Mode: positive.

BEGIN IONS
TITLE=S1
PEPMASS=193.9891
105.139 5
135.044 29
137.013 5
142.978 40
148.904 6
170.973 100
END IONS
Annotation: Likely inorganic or metal-containing ion. Estimated probability 0.80. Elutes at 15.3 min.

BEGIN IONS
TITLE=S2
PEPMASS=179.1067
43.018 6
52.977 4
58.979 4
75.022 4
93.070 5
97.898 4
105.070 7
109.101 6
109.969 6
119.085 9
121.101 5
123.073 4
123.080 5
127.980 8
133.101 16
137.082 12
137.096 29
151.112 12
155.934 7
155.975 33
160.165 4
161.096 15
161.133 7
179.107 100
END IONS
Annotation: Ion formula C11H15O2+; adduct and structure open. Estimated probability 1.00. Elutes at 15.5 min.
Fragment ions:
- 43.018 = C2H3O+
- 93.070 = C7H9+
- 105.070 = C8H9+
- 109.101 = C8H13+
- 119.085 = C9H11+
- 133.101 = C10H13+
- 137.096 = C9H13O+
- 151.112 = C10H15O+
- 161.096 = C11H13O+
- 179.107 = precursor

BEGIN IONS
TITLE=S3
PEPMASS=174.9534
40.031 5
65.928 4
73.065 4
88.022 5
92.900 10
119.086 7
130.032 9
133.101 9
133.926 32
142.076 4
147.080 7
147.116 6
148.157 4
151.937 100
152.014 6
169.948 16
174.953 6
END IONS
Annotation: Likely inorganic or metal-containing ion. Estimated probability 0.80. Elutes at 15.0 min.

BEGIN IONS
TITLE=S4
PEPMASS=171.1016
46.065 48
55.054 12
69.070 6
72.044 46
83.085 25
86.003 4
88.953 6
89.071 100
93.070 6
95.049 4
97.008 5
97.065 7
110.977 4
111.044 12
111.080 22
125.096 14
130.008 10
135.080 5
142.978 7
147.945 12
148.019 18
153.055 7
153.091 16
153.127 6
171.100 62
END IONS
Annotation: Tentative composition C9H15O3+. Elutes at 16.1 min.

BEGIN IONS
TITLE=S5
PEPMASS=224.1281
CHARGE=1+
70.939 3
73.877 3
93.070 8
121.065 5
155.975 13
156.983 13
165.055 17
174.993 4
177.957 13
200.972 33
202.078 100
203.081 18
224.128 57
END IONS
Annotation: Tentative composition C12H18NO3+. The call may need more than this one scan. Much of the strong signal is not assigned to this ion. Elutes at 15.8 min.

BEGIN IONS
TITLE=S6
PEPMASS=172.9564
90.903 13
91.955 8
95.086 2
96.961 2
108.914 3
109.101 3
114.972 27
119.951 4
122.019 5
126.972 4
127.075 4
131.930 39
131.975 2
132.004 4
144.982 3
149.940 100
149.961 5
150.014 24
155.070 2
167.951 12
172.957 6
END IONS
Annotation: Likely inorganic or metal-containing ion. Estimated probability 0.80. Elutes at 15.2 min.

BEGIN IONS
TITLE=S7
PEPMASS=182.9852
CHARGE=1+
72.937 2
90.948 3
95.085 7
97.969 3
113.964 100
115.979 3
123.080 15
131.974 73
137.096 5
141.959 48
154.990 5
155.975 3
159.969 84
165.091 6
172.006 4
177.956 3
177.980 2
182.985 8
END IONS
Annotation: Likely inorganic or metal-containing ion. This scan alone may not settle the call. Estimated probability 0.78. Elutes at 15.2 min.

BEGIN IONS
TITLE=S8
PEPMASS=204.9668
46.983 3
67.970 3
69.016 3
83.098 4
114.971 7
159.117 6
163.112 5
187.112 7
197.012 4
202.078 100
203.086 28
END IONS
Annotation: No formula scored well. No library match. Elutes at 15.5 min.

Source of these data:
Listed for the study as a whole: Synechococcus, environmental samples
Mass spectrometer: Orbitrap Exploris 480
Method: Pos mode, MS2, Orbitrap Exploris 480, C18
Material: DOM extract with high algal extract (45 ug)
Title: DOM Interlab Ring Trial LCMS - Lab 26
